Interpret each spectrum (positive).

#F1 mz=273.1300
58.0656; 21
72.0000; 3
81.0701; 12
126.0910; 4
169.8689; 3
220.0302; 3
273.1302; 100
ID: Fragments with one fitting formula: 126.0910 C7H12NO+, 81.0701 C6H9+, 58.0656 C3H8N+. Elutes at 136 s.

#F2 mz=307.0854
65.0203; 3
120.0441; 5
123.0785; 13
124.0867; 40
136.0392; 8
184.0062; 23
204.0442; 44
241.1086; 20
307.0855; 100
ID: Likely Cc1cc(C)nc(NS(=O)(=O)c2ccc(NC=O)cc2)n1 (C13H14N4O3S, [M+H]+). Likely class: Benzene and substituted derivatives. Confidence 0.72. Elutes at 140 s.
Peaks:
120.0441 = C7H6NO+ (piece *c1ccc(NC=O)cc1)
123.0785 = C6H9N3+•
124.0867 = C6H10N3+ (piece *Nc1nc(C)cc(C)n1)
136.0392 = C7H6NO2+ (loss of C6H9N3OS)
184.0062 = C7H6NO3S+ (piece *S(=O)(=O)c1ccc(NC=O)cc1)
204.0442 = C6H10N3O3S+ (loss of C7H5N)
241.1086 = C13H13N4O+ (loss of H2O2S)
307.0855 = precursor
Ranked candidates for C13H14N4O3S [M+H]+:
Cc1cc(C)nc(NS(=O)(=O)c2ccc(NC=O)cc2)n1, p=72%
other, p=28%

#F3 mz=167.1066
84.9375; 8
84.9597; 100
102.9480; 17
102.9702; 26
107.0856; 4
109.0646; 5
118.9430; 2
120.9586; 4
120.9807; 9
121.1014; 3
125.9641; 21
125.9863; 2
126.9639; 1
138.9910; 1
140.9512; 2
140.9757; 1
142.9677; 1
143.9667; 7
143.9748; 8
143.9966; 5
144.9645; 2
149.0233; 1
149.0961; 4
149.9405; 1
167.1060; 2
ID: Tentative composition C10H15O2+. The call may need more than this one scan. Some main peaks are unassigned, so the spectrum may be mixed. Elutes at 140 s.

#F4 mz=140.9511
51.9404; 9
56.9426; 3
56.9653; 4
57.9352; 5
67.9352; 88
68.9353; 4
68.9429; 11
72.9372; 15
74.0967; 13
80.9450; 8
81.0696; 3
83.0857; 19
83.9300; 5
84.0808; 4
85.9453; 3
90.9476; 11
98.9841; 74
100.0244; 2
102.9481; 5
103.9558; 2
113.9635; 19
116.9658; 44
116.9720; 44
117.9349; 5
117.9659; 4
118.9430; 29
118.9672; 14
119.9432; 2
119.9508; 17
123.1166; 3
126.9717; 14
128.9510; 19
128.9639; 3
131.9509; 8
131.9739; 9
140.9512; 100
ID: Likely inorganic or metal-containing ion. Confidence 0.80. Elutes at 141 s.

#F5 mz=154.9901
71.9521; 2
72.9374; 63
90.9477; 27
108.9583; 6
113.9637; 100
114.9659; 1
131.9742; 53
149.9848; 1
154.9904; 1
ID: Likely inorganic or metal-containing ion. Confidence 0.80. Elutes at 141 s.

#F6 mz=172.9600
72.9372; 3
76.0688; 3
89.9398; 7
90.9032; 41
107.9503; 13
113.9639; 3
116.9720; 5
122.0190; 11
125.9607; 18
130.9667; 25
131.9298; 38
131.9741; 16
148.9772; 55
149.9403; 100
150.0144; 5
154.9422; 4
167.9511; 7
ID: Likely inorganic or metal-containing ion. Confidence 0.80. Elutes at 141 s.

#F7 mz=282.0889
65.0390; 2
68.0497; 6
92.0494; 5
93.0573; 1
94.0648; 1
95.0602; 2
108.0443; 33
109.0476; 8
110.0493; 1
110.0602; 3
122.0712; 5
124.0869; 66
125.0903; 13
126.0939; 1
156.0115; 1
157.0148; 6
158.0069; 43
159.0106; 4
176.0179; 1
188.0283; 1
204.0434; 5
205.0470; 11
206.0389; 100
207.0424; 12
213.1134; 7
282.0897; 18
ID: Fragments with one fitting formula: 124.0869 C6H10N3+, 108.0443 C6H6NO+, 92.0494 C6H6N+, 68.0497 C4H6N+. Elutes at 143 s.

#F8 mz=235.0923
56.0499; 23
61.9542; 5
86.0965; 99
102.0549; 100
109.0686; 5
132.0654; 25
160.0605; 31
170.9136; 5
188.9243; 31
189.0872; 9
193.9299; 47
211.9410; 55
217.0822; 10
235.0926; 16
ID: Likely Ethylenediaminetriacetic acid, O=C(O)CNCCN(CC(=O)O)CC(=O)O (C8H14N2O6, [M+H]+). Likely class: Carboxylic acids and derivatives. Confidence 0.71. Elutes at 145 s.
Peaks:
56.0499 = C3H6N+ (loss of C5H9NO6)
86.0965 = C5H12N+ (loss of C3H3NO6)
102.0549 = C4H8NO2+ (piece *CCNCC(=O)O)
132.0654 = C5H10NO3+ (loss of C3H5NO3)
160.0605 = C6H10NO4+ (piece *CCN(CC(=O)O)CC(=O)O)
189.0872 = C7H13N2O4+ (loss of CH2O2)
217.0822 = C8H13N2O5+ (loss of H2O)
235.0926 = precursor
Ranked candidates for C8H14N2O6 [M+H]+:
Ethylenediaminetriacetic acid, O=C(O)CNCCN(CC(=O)O)CC(=O)O, p=71%
other, p=29%

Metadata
Species: Rattus norvegicus
Mass spectrometer: Q Exactive
Preparation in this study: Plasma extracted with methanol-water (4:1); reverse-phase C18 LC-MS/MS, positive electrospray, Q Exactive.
Run details: extract: methanol-water (4:1); treatment: control diet; latitude and longitude as deposited: 40.10 N, 102.50 W; material: blood plasma; light cycle: normal light-dark; method: C18 reverse phase, positive mode, Q Exactive; time: day 60; strain: Sprague-Dawley
Dataset: ONR Primary - Rat - plasma
